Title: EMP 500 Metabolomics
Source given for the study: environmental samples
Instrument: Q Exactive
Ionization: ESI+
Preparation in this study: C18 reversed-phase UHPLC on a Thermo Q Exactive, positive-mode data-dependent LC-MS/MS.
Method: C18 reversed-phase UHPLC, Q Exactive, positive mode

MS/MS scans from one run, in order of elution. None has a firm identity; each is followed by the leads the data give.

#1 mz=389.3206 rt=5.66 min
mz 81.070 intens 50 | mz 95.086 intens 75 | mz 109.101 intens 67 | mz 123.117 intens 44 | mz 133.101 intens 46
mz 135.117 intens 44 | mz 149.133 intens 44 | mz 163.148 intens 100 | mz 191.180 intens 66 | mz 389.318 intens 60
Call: Formula candidates: C29H41+ (score 0.87, explains 100%). Small ions: 163.148 C12H19+, 149.133 C11H17+, 109.101 C8H13+, 95.086 C7H11+, 81.070 C6H9+.

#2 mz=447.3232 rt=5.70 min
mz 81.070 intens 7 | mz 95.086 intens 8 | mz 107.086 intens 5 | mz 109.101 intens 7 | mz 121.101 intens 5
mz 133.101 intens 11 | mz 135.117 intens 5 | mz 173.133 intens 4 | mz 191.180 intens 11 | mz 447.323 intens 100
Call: Ion formula probably C29H44NaO2+. Another ion of the same compound would help confirm this. Estimated probability 0.85.

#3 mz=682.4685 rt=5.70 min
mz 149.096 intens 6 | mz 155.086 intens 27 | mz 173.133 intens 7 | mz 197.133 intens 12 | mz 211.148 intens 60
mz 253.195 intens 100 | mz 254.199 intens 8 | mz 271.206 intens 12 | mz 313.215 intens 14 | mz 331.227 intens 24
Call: C41H64NO7+; most likely C41H60O7 as [M+NH4]+. No structure assigned. Estimated probability 0.76.

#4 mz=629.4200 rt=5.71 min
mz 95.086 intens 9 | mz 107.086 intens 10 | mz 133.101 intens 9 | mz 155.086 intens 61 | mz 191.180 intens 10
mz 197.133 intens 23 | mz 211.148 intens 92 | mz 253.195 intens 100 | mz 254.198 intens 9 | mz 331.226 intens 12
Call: Formula candidates: C41H57O5+ (score 0.73, explains 96%). Top candidate: [M+H]+ of C41H56O5. Small ions: 155.086 C12H11+, 107.086 C8H11+, 95.086 C7H11+.

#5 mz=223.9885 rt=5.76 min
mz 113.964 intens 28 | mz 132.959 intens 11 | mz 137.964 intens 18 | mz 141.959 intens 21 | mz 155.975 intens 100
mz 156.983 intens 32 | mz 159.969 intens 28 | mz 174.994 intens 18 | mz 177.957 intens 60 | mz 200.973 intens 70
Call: Likely inorganic or metal-containing ion. Estimated probability 0.80.

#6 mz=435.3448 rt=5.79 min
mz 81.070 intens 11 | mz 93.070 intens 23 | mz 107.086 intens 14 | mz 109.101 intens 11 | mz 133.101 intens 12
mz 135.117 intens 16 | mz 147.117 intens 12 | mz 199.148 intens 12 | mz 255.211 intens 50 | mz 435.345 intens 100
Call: C25H48NaO4+; most likely C25H48O4 as [M+Na]+. No structure assigned. Another ion of the same compound would help confirm this. Estimated probability 0.88.

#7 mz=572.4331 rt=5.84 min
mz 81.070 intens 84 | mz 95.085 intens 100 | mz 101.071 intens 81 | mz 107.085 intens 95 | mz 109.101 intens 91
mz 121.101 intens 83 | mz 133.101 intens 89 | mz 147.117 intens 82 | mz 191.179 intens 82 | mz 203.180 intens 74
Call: Formula candidates: C35H58NO5+ (score 0.25, explains 95%). Small ions: 109.101 C8H13+, 107.085 C8H11+, 101.071 C4H9N2O+, 95.085 C7H11+, 81.070 C6H9+.

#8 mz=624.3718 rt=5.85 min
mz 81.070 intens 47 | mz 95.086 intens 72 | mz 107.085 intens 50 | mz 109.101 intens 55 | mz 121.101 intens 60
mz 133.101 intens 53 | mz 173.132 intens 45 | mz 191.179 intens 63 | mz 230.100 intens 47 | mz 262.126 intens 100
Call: Small ions: 109.101 C8H13+, 107.085 C8H11+, 95.086 C7H11+, 81.070 C6H9+.

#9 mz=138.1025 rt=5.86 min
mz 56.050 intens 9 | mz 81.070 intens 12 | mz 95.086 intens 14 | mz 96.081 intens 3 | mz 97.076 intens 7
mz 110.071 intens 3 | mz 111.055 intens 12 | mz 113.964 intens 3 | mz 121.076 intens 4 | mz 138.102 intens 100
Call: Ion formula C7H12N3+; adduct and structure open. Estimated probability 0.95.

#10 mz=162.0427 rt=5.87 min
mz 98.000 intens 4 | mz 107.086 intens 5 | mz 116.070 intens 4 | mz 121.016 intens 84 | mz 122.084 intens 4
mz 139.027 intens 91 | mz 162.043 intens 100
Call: Probably not a sample metabolite as such: calcium adduct ion, CaC2H10N4O2+. Estimated probability 0.67.

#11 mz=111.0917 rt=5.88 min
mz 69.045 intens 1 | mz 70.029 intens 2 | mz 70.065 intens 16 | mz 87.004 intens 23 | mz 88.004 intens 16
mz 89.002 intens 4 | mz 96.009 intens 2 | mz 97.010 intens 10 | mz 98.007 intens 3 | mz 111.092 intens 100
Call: Ion formula probably C6H11N2+. The call may need more than this one scan.

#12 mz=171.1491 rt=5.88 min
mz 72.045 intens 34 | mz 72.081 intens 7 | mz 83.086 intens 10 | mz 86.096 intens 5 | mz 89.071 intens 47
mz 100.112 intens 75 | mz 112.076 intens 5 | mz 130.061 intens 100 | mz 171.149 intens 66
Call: C9H19N2O+; most likely C9H18N2O as [M+H]+. No structure assigned. Estimated probability 0.91.

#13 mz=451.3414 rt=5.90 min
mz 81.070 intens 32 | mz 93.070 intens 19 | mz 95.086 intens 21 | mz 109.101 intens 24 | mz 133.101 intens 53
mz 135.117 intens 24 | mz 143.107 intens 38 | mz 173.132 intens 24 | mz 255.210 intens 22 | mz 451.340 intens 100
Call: Formula candidates: C27H47O5+ (score 0.73, explains 87%). Small ions: 143.107 C8H15O2+, 109.101 C8H13+, 95.086 C7H11+, 93.070 C7H9+, 81.070 C6H9+.

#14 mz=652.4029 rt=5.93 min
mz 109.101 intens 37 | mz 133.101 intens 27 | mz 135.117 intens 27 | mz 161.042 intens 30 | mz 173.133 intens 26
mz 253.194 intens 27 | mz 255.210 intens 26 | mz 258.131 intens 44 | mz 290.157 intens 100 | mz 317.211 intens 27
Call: Small ions: 109.101 C8H13+.

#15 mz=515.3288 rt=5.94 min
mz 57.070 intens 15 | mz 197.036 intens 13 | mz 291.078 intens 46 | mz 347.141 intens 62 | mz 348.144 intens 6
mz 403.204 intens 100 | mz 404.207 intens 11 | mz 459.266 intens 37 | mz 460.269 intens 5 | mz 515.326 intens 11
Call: C31H48O4P+; most likely C31H47O4P as [M+H]+. No structure assigned. Estimated probability 0.89.
Ranked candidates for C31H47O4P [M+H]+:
- CC(=O)CP(=O)(Oc1ccc(C(C)(C)C)cc1C(C)(C)C)Oc1ccc(C(C)(C)C)cc1C(C)(C)C (in silico) (6%)
- CC(C)(C)c1cc2c(c(C(C)(C)C)c1)OP(=O)(O)Oc1c(cc(C(C)(C)C)cc1C(C)(C)C)CCC2 (6%)
- something else (88%)

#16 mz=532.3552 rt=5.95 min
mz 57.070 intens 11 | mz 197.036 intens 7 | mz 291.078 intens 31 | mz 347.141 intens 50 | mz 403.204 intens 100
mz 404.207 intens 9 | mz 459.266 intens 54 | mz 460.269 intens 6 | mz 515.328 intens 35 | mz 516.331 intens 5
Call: Ion formula probably C31H51NO4P+. Another ion of the same compound would help confirm this. Estimated probability 0.85.

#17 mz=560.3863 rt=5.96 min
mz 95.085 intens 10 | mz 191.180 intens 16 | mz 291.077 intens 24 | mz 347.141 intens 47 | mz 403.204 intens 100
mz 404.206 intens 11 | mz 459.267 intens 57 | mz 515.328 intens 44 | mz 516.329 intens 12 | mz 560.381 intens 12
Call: Formula candidates: C33H55NO4P+ (score 0.16, explains 88%). Neutral losses: C2H7N to 515.328. Small ions: 95.085 C7H11+.

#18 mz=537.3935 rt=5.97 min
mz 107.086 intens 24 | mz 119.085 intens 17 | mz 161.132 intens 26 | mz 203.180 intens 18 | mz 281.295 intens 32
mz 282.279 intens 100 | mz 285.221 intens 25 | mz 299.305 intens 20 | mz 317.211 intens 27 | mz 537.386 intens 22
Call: Small ions: 161.132 C12H17+, 119.085 C9H11+, 107.086 C8H11+.

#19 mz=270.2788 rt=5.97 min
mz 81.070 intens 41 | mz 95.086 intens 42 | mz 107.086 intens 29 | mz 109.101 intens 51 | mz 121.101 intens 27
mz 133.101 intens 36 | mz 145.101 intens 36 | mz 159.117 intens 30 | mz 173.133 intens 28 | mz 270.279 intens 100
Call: C17H36NO+; most likely C17H32O as [M+NH4]+. No structure assigned.

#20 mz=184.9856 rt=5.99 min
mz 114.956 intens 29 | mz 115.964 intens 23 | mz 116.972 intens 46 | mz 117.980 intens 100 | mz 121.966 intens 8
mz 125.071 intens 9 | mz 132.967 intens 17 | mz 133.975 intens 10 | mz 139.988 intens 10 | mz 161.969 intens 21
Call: Likely inorganic or metal-containing ion. Estimated probability 0.80.
